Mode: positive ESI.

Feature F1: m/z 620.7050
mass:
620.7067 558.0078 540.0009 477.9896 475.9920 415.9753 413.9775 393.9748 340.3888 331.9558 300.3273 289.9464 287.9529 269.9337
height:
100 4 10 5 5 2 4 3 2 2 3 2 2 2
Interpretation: Likely inorganic or metal-containing ion. (p = 0.80). tR 622 s.

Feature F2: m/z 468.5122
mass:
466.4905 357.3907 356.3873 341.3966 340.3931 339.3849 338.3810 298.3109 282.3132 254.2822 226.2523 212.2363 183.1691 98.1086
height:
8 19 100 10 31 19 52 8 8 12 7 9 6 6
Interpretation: Best ion formula, uncertain: C31H66NO+. tR 625 s.

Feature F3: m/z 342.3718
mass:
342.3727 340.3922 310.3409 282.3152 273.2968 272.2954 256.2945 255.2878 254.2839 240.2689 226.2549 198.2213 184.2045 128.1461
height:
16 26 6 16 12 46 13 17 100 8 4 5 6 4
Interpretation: Tentative formulas, best first: C22H48NO+ (41% of fragment height). The first would be C22H47NO as [M+H]+. Under C22H48NO+: peaks explained: 282.3152 C19H40N+, 272.2954 C17H38NO+, 254.2839 C17H36N+, 240.2689 C16H34N+, 198.2213 C13H28N+. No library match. tR 628 s.

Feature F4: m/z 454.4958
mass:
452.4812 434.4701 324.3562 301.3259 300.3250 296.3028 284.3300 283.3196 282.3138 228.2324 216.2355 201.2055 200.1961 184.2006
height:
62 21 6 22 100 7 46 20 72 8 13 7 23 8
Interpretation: Best ion formula, uncertain: C30H64NO+. A better scan would help confirm this. tR 636 s.

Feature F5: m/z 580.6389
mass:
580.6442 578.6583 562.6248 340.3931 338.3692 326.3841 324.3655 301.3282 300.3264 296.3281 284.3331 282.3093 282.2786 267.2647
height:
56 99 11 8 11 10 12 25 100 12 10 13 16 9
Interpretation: The ion is C39H82NO+. A better scan would help confirm this. tR 636 s.

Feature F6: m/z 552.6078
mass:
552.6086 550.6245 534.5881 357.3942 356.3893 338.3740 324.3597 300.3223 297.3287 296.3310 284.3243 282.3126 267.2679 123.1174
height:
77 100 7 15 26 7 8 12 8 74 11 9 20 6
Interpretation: Best ion formula, uncertain: C37H78NO+. tR 637 s.

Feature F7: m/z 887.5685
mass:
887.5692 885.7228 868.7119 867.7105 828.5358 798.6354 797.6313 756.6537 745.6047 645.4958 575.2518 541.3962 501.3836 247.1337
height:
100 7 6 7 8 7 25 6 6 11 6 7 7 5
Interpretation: Best ion formula, uncertain: C55H75N4O6+. A better scan would help confirm this. tR 651 s.

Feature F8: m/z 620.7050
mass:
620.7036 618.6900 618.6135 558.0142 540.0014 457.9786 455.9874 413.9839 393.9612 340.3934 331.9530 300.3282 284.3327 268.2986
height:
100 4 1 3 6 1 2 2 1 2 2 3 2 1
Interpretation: Likely inorganic or metal-containing ion. A better scan would help confirm this. (p = 0.78). tR 653 s.

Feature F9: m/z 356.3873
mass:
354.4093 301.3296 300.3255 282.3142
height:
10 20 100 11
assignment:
- - [C19H42NO+ (C4H8 lost)] -
Interpretation: Best ion formula, uncertain: C23H50NO+. Possibly formed in the source. (p = 0.70). tR 657 s.

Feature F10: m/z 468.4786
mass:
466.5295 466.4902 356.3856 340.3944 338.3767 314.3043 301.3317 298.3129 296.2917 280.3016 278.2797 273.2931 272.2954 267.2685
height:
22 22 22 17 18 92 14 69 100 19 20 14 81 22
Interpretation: Best ion formula, uncertain: C30H62NO2+. A better scan would help confirm this. tR 659 s.

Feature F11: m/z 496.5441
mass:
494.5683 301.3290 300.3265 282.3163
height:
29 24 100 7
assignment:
- - [C19H42NO+] [C19H40N+]
Interpretation: Best ion formula, uncertain: C33H70NO+. The call may need more than this one scan. (p = 0.55). tR 661 s.

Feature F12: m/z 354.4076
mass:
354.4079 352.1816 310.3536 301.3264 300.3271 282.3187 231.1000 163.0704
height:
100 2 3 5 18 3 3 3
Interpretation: Best ion formula, uncertain: C24H52N+. A better scan would help confirm this. tR 666 s.

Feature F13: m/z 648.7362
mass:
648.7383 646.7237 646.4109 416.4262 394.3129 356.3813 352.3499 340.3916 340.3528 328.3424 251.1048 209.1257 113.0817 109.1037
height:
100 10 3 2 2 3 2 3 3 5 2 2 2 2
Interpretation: Best ion formula, uncertain: C45H94N+. tR 668 s.

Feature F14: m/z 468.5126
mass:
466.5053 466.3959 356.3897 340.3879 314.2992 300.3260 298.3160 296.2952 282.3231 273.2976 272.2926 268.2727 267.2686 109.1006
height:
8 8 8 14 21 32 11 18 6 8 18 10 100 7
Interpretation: Best ion formula, uncertain: C31H66NO+. A better scan would help confirm this. Some main peaks are unassigned, so the spectrum may be mixed. tR 673 s.

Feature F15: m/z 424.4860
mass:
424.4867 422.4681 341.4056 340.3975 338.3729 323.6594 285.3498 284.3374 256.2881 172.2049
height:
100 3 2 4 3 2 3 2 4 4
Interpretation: Best ion formula, uncertain: C29H62N+. A better scan would help confirm this. tR 675 s.

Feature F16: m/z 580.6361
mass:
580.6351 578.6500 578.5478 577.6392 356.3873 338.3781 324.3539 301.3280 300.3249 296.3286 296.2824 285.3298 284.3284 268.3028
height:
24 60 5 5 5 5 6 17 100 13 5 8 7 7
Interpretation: Best ion formula, uncertain: C39H82NO+. A better scan would help confirm this. tR 678 s.

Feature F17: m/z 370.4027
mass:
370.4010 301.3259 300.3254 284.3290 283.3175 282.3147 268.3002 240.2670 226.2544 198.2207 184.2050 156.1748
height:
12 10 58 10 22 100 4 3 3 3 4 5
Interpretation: Best ion formula, uncertain: C24H52NO+. A better scan would help confirm this. tR 681 s.

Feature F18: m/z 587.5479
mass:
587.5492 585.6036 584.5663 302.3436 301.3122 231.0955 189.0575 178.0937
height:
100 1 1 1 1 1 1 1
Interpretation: The ion is C36H72N2NaO2+. This ion alone may not settle the call. tR 687 s.

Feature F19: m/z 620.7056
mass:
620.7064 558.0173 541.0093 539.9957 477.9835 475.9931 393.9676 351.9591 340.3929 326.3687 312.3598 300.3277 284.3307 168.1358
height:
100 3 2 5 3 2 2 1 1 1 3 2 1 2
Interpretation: Likely inorganic or metal-containing ion. A better scan would help confirm this. (p = 0.78). tR 688 s.

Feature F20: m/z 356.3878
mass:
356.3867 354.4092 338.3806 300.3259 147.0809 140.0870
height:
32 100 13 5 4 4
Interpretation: Best ion formula, uncertain: C23H50NO+. Some main peaks are unassigned, so the spectrum may be mixed. tR 691 s.

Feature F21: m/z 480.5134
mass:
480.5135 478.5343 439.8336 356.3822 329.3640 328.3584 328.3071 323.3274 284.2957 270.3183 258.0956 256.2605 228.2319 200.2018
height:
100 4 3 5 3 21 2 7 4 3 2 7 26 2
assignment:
[C32H66NO+ precursor] - - - - [C21H46NO+] - - [C18H38NO+] - - - [C14H30NO+] [C12H26NO+]
Interpretation: Ion C32H66NO+, likely [M+H]+ of C32H65NO; structure open. (p = 0.75). tR 692 s.
Structure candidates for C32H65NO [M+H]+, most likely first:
  N-octadecyltetradecanamide, CCCCCCCCCCCCCCCCCCNC(=O)CCCCCCCCCCCCC, p=0.38
  N-hexadecylhexadecanamide, CCCCCCCCCCCCCCCCNC(=O)CCCCCCCCCCCCCCC, p=0.08
  something else, p=0.54

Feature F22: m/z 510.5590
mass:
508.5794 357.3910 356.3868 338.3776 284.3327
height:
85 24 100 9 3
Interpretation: Best ion formula, uncertain: C34H72NO+. A better scan would help confirm this. tR 701 s.

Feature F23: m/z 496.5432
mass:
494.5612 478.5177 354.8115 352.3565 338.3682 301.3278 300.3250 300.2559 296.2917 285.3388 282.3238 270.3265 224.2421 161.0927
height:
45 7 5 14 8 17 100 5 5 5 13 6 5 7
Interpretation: The ion is C33H70NO+. A better scan would help confirm this. tR 702 s.

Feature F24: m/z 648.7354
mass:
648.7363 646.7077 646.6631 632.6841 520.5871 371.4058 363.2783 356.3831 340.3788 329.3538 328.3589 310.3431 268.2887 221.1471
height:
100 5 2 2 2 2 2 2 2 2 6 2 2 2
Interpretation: Best ion formula, uncertain: C45H94N+. A better scan would help confirm this. tR 703 s.

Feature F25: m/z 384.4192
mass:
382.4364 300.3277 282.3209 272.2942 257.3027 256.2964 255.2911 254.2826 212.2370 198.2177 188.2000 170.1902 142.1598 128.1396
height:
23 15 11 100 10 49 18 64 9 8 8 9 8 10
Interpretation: Best ion formula, uncertain: C25H54NO+. tR 705 s.

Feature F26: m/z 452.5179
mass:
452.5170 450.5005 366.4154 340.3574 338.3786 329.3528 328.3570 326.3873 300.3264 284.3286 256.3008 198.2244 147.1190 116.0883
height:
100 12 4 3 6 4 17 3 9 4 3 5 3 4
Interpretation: Best ion formula, uncertain: C31H66N+. A better scan would help confirm this. tR 708 s.

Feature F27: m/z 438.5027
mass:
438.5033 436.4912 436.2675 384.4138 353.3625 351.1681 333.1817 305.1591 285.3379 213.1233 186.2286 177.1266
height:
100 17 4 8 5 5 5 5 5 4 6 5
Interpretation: Best ion formula, uncertain: C30H64N+. A better scan would help confirm this. tR 709 s.

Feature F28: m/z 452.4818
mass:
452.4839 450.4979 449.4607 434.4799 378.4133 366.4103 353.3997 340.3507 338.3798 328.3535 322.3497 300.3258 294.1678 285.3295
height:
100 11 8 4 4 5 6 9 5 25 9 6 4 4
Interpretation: Best ion formula, uncertain: C30H62NO+. A better scan would help confirm this. tR 710 s.

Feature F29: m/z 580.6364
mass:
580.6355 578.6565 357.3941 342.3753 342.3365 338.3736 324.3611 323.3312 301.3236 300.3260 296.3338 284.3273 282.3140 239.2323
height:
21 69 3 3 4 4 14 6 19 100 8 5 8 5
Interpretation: Best ion formula, uncertain: C39H82NO+. A better scan would help confirm this. tR 711 s.

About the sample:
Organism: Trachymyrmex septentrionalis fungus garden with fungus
Instrument: maXis
Strain: JKS1884
Method: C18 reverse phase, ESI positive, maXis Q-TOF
Extract: dichloromethane-methanol 2:1
Material: fungus garden
Data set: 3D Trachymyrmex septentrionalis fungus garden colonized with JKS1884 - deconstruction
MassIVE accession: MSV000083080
